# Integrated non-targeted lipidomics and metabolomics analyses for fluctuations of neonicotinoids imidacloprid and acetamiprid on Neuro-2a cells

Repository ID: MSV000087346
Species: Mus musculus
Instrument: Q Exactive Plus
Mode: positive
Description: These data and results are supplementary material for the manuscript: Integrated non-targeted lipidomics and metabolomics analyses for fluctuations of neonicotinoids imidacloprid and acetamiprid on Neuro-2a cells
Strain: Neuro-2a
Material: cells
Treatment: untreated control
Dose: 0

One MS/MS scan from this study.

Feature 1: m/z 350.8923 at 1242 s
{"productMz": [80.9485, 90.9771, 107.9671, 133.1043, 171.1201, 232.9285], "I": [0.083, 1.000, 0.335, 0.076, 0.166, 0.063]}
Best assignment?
Reads as inorganic or metal-containing ion. (p = 0.80)
